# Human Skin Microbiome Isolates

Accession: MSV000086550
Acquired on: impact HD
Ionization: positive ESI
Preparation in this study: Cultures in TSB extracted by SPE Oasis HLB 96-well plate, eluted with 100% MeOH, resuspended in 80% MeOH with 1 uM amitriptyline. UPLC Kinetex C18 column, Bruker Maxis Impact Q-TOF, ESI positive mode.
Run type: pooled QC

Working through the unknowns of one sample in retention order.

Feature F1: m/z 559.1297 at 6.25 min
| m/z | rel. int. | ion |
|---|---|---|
| 223.048 | 6 | C11H8N2NaO2+ |
| 224.045 | 5 |  |
| 283.036 | 4 |  |
| 283.249 | 5 |  |
| 357.061 | 7 |  |
| 559.130 | 100 | C26H25ClN6NaO3S+ (precursor) |
Assignment: Tentative composition C26H25ClN6NaO3S+. A better scan would help confirm this.
Possible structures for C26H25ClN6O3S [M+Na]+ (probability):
- N#CCCN(C1CCCC1)S(=O)(=O)c1ccc(Nc2ncc3c(n2)-c2ccc(Cl)cc2NC(=O)C3)cc1 (0.08)
- [C-]#[N+]CCN(C1CCCC1)S(=O)(=O)c1ccc(Nc2ncc3c(n2)-c2ccc(Cl)cc2NC(=O)C3)cc1 (0.03)
- none of these (0.89)

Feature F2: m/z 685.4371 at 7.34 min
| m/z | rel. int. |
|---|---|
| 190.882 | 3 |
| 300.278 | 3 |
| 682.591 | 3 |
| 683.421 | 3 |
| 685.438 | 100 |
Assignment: Tentative composition C37H67O7P2+. A better scan would help confirm this.

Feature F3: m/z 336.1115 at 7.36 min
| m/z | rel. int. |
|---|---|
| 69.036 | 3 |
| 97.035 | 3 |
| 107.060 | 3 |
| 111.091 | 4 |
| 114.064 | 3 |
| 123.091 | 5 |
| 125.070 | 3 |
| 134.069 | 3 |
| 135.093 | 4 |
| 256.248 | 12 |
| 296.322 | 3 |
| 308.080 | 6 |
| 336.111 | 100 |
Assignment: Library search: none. Formula: undetermined. Mass differences fit C2H4 to 308.080. Small ions: 123.091 C7H11N2+.

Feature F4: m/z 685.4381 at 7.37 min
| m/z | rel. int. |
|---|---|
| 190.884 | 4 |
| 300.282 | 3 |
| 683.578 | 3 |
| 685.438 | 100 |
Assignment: Tentative composition C37H67O7P2+. A better scan would help confirm this.

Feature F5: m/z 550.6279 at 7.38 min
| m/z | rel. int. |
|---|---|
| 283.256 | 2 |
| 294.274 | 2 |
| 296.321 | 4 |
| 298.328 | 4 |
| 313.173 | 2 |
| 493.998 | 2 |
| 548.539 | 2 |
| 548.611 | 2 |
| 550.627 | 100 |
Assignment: Likely inorganic or metal-containing ion. A better scan would help confirm this.

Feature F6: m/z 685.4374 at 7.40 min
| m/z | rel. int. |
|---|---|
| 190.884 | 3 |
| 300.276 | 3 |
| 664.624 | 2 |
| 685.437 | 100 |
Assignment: Tentative composition C37H67O7P2+. A better scan would help confirm this.

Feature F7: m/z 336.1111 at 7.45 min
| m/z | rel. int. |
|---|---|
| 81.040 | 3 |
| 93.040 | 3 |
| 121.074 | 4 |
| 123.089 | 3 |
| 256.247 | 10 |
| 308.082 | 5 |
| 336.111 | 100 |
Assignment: Tentative composition C17H14N5O3+. A better scan would help confirm this.

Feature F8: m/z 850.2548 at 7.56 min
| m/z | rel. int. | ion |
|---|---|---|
| 167.034 | 6 | C8H7O4+ |
| 223.049 | 22 |  |
| 224.045 | 7 |  |
| 225.028 | 7 |  |
| 284.997 | 18 | C6H7NO12+• |
| 297.070 | 12 |  |
| 299.052 | 30 |  |
| 300.051 | 6 | C15H10NO6+ |
| 341.010 | 8 |  |
| 355.062 | 100 |  |
| 356.062 | 31 | C14H14NO10+ |
| 357.059 | 20 |  |
| 359.020 | 37 |  |
| 360.022 | 9 |  |
| 361.019 | 8 | C16H9O10+ |
| 371.095 | 34 |  |
| 372.095 | 14 |  |
| 373.075 | 6 |  |
| 429.083 | 23 | C21H17O10+ |
| 430.083 | 9 | C13H20NO15+ |
| 431.084 | 6 |  |
| 445.121 | 10 |  |
Assignment: Tentative composition C42H44NO18+. Another ion of the same compound would help confirm this.

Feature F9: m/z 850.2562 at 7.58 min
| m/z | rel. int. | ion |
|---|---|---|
| 149.021 | 7 |  |
| 167.034 | 6 | C8H7O4+ |
| 223.048 | 26 | C10H9NO5+• |
| 281.038 | 6 |  |
| 284.998 | 16 |  |
| 297.072 | 7 |  |
| 299.051 | 34 |  |
| 301.048 | 7 |  |
| 341.009 | 5 |  |
| 355.062 | 100 |  |
| 356.062 | 34 | C14H14NO10+ |
| 357.061 | 16 | C18H13O8+ |
| 359.019 | 35 |  |
| 360.023 | 11 |  |
| 361.020 | 6 |  |
| 371.093 | 33 |  |
| 372.092 | 12 | C15H18NO10+ |
| 373.079 | 8 |  |
| 429.082 | 20 | C21H17O10+ |
| 430.087 | 11 |  |
| 431.082 | 7 | C17H19O13+ |
| 445.117 | 8 | C15H25O15+ |
Assignment: Tentative composition C42H44NO18+. Another ion of the same compound would help confirm this.

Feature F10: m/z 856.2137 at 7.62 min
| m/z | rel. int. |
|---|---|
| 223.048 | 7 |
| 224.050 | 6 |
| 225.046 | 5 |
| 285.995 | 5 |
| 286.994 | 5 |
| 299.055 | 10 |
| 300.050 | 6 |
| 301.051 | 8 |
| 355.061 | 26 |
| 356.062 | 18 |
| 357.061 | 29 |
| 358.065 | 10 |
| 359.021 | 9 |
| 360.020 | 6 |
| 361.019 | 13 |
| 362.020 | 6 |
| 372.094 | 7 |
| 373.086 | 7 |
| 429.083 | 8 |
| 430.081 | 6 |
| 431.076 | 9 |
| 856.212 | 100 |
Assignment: Tentative composition C42H40NaO18+. What was isolated is the M+1 isotope of that ion.

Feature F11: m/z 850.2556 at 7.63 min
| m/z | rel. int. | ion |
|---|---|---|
| 149.021 | 7 |  |
| 167.034 | 8 | C8H7O4+ |
| 223.046 | 22 | C7H11O8+ |
| 225.027 | 9 |  |
| 281.040 | 8 |  |
| 284.997 | 18 |  |
| 297.070 | 9 |  |
| 299.051 | 35 |  |
| 300.051 | 7 | C15H10NO6+ |
| 341.008 | 7 |  |
| 355.061 | 100 |  |
| 356.064 | 35 |  |
| 357.059 | 18 | C18H13O8+ |
| 359.020 | 34 |  |
| 360.023 | 10 |  |
| 361.017 | 6 |  |
| 371.093 | 37 |  |
| 372.095 | 15 |  |
| 373.082 | 8 |  |
| 429.082 | 22 | C21H17O10+ |
| 430.083 | 10 |  |
| 445.112 | 11 | C22H21O10+ |
Assignment: Tentative composition C42H44NO18+. Another ion of the same compound would help confirm this.

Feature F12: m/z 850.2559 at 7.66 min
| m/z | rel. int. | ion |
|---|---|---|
| 167.036 | 9 |  |
| 223.048 | 22 | C10H9NO5+• |
| 225.027 | 7 |  |
| 239.081 | 8 |  |
| 281.040 | 9 |  |
| 284.998 | 24 |  |
| 285.996 | 5 |  |
| 297.070 | 8 |  |
| 299.051 | 34 |  |
| 300.051 | 10 | C15H10NO6+ |
| 301.050 | 8 |  |
| 355.061 | 100 |  |
| 356.063 | 37 |  |
| 357.058 | 17 |  |
| 359.020 | 35 |  |
| 360.023 | 10 |  |
| 371.093 | 32 |  |
| 372.092 | 8 | C15H18NO10+ |
| 373.087 | 9 |  |
| 429.084 | 21 | C24H15NO7+• |
| 430.082 | 7 | C13H20NO15+ |
| 445.116 | 9 |  |
Assignment: Tentative composition C42H44NO18+. Another ion of the same compound would help confirm this.

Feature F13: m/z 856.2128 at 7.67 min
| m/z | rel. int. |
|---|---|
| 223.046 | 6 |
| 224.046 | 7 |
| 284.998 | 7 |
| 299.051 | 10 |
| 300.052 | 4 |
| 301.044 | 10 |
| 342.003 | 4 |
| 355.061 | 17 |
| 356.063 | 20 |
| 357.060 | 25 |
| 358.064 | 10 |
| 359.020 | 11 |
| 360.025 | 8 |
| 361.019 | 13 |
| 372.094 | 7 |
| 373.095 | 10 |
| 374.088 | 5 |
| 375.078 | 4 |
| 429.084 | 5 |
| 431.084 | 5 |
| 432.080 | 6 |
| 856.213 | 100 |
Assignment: Tentative composition C42H40NaO18+. What was isolated is the M+1 isotope of that ion.

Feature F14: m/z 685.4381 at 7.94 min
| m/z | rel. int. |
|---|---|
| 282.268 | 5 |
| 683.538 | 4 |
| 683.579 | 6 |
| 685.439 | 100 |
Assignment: Composition C42H63NaO4P+; not identified further. Another ion of the same compound would help confirm this.

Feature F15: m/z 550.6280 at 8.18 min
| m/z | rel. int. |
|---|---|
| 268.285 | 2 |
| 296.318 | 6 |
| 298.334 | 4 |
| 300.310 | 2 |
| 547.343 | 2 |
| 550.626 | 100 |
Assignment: Likely inorganic or metal-containing ion. A better scan would help confirm this.
